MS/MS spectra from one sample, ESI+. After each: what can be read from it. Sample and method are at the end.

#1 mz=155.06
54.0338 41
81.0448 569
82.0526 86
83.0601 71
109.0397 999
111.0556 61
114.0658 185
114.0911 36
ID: Fragments with one fitting formula: 81.0448 C4H5N2+. tR 594 s.

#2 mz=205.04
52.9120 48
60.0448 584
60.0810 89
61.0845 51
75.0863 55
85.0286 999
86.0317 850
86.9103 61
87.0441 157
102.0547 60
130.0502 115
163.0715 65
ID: Fragments with one fitting formula: 130.0502 C5H8NO3+, 102.0547 C4H8NO2+, 60.0448 C2H6NO+. tR 593 s.

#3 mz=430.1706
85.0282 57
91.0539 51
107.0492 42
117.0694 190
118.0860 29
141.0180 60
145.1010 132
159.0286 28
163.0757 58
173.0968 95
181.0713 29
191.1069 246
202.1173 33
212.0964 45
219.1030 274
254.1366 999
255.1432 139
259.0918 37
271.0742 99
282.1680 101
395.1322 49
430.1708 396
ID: Fragments with one fitting formula: 145.1010 C11H13+, 141.0180 C6H5O4+, 117.0694 C9H9+. tR 587 s.

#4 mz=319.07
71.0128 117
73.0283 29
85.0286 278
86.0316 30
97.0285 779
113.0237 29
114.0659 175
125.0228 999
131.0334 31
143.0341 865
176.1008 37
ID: Fragments with one fitting formula: 143.0341 C6H7O4+, 97.0285 C5H5O2+, 85.0286 C4H5O2+. tR 544 s.

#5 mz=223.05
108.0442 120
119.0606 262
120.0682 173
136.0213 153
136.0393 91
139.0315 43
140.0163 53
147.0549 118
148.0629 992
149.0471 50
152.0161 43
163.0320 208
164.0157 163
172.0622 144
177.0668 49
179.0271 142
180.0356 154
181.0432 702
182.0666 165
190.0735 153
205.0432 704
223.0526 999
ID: Fragments with one fitting formula: 172.0622 C8H6N5+, 147.0549 C8H7N2O+, 119.0606 C7H7N2+. tR 574 s.

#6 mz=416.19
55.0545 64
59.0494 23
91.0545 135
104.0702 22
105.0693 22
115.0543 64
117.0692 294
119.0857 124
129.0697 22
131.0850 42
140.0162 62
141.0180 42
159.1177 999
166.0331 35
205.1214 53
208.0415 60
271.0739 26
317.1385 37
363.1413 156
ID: Fragments with one fitting formula: 119.0857 C9H11+, 91.0545 C7H7+, 55.0545 C4H7+. tR 471 s.

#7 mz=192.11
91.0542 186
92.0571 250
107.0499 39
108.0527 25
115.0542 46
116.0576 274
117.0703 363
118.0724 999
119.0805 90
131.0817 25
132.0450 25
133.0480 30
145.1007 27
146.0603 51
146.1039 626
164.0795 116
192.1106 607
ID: Not annotated. tR 583 s.

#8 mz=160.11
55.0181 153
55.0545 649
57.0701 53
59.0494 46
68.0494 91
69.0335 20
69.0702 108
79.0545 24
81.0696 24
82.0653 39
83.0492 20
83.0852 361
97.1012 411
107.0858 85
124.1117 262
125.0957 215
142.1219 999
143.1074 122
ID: Fragments with one fitting formula: 97.1012 C7H13+, 83.0852 C6H11+, 55.0545 C4H7+. tR 516 s.

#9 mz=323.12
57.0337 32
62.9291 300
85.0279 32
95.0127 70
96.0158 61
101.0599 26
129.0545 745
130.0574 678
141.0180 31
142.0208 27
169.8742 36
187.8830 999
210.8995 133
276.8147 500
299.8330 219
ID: Fragments with one fitting formula: 129.0545 C6H9O3+, 95.0127 C5H3O2+. tR 495 s.

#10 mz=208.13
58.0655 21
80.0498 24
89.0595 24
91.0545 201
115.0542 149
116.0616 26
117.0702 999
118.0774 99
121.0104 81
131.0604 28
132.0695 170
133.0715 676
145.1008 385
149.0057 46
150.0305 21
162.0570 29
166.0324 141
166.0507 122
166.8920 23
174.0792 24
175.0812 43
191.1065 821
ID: No confident match or formula. tR 584 s.

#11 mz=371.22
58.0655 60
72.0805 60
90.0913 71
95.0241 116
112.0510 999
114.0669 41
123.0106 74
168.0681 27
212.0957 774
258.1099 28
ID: Fragments with one fitting formula: 95.0241 C4H3N2O+, 90.0913 C4H12NO+, 72.0805 C4H10N+. tR 512 s.

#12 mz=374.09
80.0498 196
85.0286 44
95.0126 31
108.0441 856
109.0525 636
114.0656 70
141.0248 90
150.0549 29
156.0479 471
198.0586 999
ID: Fragments with one fitting formula: 108.0441 C6H6NO+, 80.0498 C5H6N+. tR 548 s.

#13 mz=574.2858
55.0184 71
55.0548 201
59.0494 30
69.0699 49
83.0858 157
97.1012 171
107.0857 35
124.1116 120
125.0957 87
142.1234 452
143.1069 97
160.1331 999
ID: Fragments with one fitting formula: 160.1331 C8H18NO2+, 97.1012 C7H13+, 83.0858 C6H11+. tR 511 s.

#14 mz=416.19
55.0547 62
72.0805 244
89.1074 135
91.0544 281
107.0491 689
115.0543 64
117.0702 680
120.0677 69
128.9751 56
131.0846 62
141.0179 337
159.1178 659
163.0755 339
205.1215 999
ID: Fragments with one fitting formula: 141.0179 C6H5O4+, 117.0702 C9H9+, 107.0491 C7H7O+. tR 607 s.

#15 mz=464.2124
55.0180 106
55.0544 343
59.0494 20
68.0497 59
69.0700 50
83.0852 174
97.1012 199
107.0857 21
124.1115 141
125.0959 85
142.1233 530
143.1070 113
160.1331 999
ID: Fragments with one fitting formula: 160.1331 C8H18NO2+, 97.1012 C7H13+, 55.0544 C4H7+. tR 487 s.

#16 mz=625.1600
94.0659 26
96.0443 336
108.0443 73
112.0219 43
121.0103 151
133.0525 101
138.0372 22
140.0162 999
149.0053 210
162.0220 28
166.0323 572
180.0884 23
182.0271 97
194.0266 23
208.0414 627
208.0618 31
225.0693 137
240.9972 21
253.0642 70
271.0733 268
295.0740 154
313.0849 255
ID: Fragments with one fitting formula: 108.0443 C6H6NO+, 96.0443 C5H6NO+. tR 469 s.

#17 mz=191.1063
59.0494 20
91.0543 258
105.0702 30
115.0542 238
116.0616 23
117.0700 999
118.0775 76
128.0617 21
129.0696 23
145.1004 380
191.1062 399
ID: Fragments with one fitting formula: 117.0700 C9H9+, 115.0542 C9H7+, 91.0543 C7H7+. tR 554 s.

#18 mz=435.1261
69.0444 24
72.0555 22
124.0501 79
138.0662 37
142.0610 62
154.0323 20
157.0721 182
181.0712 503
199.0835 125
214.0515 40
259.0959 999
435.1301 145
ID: Fragments with one fitting formula: 142.0610 C5H8N3O2+, 124.0501 C5H6N3O+. tR 587 s.

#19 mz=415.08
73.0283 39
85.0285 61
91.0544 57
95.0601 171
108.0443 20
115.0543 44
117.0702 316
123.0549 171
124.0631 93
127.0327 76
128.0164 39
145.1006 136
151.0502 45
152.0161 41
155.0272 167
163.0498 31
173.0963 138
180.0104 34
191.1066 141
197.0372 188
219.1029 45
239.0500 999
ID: Fragments with one fitting formula: 123.0549 C6H7N2O+, 117.0702 C9H9+, 95.0601 C5H7N2+. tR 510 s.

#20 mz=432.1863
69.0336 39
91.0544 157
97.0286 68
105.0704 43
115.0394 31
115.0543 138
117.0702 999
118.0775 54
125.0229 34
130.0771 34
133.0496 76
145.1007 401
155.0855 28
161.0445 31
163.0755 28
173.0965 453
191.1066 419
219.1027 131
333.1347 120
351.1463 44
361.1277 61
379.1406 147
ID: Fragments with one fitting formula: 145.1007 C11H13+, 117.0702 C9H9+, 91.0544 C7H7+. tR 511 s.

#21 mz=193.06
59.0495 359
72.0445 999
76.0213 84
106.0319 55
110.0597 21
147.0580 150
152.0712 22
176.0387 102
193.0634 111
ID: Fragments with one fitting formula: 72.0445 C3H6NO+, 59.0495 C3H7O+. tR 514 s.

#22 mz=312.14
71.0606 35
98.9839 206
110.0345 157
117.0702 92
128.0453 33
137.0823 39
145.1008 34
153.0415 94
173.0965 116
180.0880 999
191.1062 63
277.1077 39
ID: Fragments with one fitting formula: 117.0702 C9H9+, 110.0345 C4H4N3O+. tR 493 s.

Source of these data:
Organism or sample type: Homo sapiens
Mass spectrometer: Q Exactive
Study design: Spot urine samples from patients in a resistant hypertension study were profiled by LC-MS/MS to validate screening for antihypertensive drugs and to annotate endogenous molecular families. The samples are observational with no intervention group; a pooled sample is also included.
Material: urine
Extract: chloroform/methanol/water (1:3:1)
Smoking: NonSmoker
Method: pHILIC, Q Exactive, positive mode MS/MS
Clinical group: resistant hypertension patients
Study: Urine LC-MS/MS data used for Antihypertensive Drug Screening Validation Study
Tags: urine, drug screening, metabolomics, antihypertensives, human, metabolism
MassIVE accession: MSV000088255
